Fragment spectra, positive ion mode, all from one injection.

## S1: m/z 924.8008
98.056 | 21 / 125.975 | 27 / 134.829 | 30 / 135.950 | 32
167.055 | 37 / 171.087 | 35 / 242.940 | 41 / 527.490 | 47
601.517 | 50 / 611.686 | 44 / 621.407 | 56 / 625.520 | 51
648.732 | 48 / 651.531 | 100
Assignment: The ion is C59H106NO6+. Eluted at 15.0 min.

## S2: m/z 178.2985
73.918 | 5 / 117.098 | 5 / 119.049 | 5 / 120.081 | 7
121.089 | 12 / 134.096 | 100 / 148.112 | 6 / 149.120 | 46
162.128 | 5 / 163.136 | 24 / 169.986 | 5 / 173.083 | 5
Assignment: Not annotated. Eluted at 15.0 min.

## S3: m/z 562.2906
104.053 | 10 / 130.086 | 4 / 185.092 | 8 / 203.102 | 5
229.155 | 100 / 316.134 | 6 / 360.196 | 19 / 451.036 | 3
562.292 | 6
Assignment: Ion C24H44N5O8S+, likely [M+H]+ of C24H43N5O8S; structure open. Estimated probability 0.88. Eluted at 14.8 min.
Assigned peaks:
- 104.053 C4H10NS+
- 185.092 C8H13N2O3+
- 203.102 C8H15N2O4+
- 229.155 C11H21N2O3+
- 562.292 C24H44N5O8S+ precursor

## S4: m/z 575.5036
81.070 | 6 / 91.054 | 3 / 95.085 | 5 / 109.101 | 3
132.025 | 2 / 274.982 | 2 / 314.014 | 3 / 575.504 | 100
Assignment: Tentative composition C37H67O4+. Estimated probability 0.57. Eluted at 14.9 min.
Assigned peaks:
- 81.070 C6H9+
- 91.054 C7H7+
- 95.085 C7H11+
- 109.101 C8H13+
- 575.504 C37H67O4+ precursor

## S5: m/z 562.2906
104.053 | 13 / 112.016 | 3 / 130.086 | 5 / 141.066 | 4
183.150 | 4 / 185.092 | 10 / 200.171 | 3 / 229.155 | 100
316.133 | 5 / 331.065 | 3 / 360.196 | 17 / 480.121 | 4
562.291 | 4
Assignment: Ion C24H44N5O8S+, likely [M+H]+ of C24H43N5O8S; structure open. This scan alone may not settle the call. Estimated probability 0.85. Eluted at 15.0 min.
Assigned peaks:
- 104.053 C4H10NS+
- 130.086 C6H12NO2+
- 185.092 C8H13N2O3+
- 229.155 C11H21N2O3+
- 316.133 C13H22N3O4S+
- 562.291 C24H44N5O8S+ precursor

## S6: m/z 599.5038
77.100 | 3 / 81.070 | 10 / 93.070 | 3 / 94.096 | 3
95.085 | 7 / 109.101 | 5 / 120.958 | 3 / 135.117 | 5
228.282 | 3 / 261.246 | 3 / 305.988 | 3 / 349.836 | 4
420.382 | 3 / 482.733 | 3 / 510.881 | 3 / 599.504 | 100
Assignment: Tentative composition C39H67O4+. Eluted at 15.1 min.

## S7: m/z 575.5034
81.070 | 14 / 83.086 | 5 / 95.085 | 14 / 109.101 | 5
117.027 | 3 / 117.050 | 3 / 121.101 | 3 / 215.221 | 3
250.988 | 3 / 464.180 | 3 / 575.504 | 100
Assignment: Tentative composition C37H67O4+. Eluted at 15.0 min.
Assigned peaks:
- 81.070 C6H9+
- 83.086 C6H11+
- 95.085 C7H11+
- 109.101 C8H13+
- 121.101 C9H13+
- 575.504 C37H67O4+ precursor

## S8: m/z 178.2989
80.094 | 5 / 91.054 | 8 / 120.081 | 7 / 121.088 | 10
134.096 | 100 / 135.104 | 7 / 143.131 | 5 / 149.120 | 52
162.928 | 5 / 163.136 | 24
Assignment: Not annotated. Eluted at 14.8 min.

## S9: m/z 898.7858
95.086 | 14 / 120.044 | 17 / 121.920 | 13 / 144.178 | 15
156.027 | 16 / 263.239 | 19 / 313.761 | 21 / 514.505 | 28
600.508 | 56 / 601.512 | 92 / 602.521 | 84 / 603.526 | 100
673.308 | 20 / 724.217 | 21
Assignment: The ion is C57H104NO6+. Eluted at 14.7 min.

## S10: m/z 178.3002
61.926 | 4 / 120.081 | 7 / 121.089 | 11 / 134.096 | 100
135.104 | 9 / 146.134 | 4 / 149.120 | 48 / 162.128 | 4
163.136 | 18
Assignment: No confident match or formula. Eluted at 14.7 min.

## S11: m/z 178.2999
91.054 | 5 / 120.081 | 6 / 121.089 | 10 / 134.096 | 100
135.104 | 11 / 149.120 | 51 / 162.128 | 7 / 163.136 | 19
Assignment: No annotation. Eluted at 14.7 min.

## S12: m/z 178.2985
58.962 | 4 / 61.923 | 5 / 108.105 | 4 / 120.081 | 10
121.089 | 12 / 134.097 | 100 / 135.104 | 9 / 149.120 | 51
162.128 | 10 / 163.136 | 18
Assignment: No confident match or formula. Eluted at 15.1 min.

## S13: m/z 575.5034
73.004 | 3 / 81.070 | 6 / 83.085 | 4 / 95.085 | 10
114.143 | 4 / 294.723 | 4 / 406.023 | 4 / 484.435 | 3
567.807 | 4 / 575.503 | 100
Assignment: Tentative composition C37H67O4+. Eluted at 15.0 min.

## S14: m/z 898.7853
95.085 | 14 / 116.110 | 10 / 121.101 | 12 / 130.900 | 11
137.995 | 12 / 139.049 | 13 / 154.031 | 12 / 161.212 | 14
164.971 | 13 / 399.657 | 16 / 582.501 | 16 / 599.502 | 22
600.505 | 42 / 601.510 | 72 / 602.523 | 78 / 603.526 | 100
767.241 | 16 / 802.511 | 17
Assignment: The ion is C57H104NO6+. Eluted at 14.8 min.

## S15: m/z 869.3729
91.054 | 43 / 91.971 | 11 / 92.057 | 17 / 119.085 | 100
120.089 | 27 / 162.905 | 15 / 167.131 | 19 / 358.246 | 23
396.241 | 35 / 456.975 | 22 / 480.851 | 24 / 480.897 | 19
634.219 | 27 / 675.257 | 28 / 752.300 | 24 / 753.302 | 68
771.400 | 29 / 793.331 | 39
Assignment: Tentative composition C53H59O7P2+. This scan alone may not settle the call. Eluted at 14.9 min.

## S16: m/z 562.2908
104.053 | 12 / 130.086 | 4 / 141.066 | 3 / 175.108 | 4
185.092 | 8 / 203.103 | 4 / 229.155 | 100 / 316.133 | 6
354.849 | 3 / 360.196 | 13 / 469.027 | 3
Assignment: Ion C24H44N5O8S+, likely [M+H]+ of C24H43N5O8S; structure open. Estimated probability 0.89. Eluted at 15.0 min.
Assigned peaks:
- 104.053 C4H10NS+
- 130.086 C6H12NO2+
- 185.092 C8H13N2O3+
- 229.155 C11H21N2O3+
- 316.133 C13H22N3O4S+
- 360.196 C16H30N3O4S+

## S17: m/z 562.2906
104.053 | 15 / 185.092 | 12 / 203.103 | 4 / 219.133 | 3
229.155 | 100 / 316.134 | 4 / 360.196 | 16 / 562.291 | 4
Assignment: Ion C24H44N5O8S+, likely [M+H]+ of C24H43N5O8S; structure open. Estimated probability 0.89. Eluted at 14.7 min.
Assigned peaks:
- 104.053 C4H10NS+
- 185.092 C8H13N2O3+
- 203.103 C8H15N2O4+
- 229.155 C11H21N2O3+
- 562.291 C24H44N5O8S+ precursor

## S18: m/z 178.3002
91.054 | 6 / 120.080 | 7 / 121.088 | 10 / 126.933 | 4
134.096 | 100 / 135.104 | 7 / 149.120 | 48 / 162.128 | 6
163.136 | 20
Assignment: Not annotated. Eluted at 14.9 min.

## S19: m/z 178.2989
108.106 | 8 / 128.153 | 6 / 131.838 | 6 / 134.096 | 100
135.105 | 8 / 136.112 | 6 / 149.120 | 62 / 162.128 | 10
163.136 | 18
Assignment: Not annotated. Eluted at 14.8 min.

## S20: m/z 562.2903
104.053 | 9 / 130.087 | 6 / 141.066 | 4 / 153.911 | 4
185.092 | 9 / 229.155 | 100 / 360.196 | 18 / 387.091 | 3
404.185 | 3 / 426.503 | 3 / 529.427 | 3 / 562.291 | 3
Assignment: Ion C24H44N5O8S+, likely [M+H]+ of C24H43N5O8S; structure open. This scan alone may not settle the call. Estimated probability 0.85. Eluted at 14.8 min.
Assigned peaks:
- 104.053 C4H10NS+
- 130.087 C6H12NO2+
- 141.066 C6H9N2O2+
- 185.092 C8H13N2O3+
- 229.155 C11H21N2O3+
- 360.196 C16H30N3O4S+
- 562.291 C24H44N5O8S+ precursor

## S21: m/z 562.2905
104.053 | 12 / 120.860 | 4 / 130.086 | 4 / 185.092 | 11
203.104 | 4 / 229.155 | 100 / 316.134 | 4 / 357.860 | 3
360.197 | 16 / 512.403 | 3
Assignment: Ion C24H44N5O8S+, likely [M+H]+ of C24H43N5O8S; structure open. Estimated probability 0.88. Eluted at 14.9 min.
Assigned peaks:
- 104.053 C4H10NS+
- 130.086 C6H12NO2+
- 185.092 C8H13N2O3+
- 229.155 C11H21N2O3+

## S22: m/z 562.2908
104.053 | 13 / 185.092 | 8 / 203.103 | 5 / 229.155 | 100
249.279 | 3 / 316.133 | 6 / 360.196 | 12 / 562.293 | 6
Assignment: Ion C24H44N5O8S+, likely [M+H]+ of C24H43N5O8S; structure open. Estimated probability 0.88. Eluted at 15.1 min.
Assigned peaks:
- 104.053 C4H10NS+
- 185.092 C8H13N2O3+
- 203.103 C8H15N2O4+
- 229.155 C11H21N2O3+
- 360.196 C16H30N3O4S+
- 562.293 C24H44N5O8S+ precursor

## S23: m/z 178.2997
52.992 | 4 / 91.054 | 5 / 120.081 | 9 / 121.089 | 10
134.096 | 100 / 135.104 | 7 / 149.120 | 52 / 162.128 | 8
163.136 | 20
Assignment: Not annotated. Eluted at 15.0 min.

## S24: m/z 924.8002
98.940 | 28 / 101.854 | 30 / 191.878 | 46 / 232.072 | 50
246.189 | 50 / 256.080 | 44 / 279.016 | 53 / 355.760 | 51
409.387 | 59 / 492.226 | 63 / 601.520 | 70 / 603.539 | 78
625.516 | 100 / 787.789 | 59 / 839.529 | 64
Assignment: The ion is C59H106NO6+. Eluted at 14.8 min.

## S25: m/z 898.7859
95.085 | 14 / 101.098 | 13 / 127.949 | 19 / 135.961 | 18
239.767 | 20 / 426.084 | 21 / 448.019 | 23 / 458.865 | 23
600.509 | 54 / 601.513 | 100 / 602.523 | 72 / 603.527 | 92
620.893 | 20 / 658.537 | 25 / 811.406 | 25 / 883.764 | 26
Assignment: The ion is C57H104NO6+. Some main peaks are unassigned, so the spectrum may be mixed. Eluted at 14.9 min.

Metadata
MS platform: Orbitrap Fusion Lumos
Preparation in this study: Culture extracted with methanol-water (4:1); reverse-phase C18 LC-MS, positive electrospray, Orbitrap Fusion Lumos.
Material: culture
Extract: methanol-water (4:1)
Method: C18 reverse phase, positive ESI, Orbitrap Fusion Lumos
Treatment: cholic acid and deoxycholic acid without GR-7
Run type: medium control
Study: Bile salt hydrolase Inhibitor (GR-7) and Cholic acid (CA)/Deoxycholic Acid (DCA) treated Bifidobacterium Samples
Accession: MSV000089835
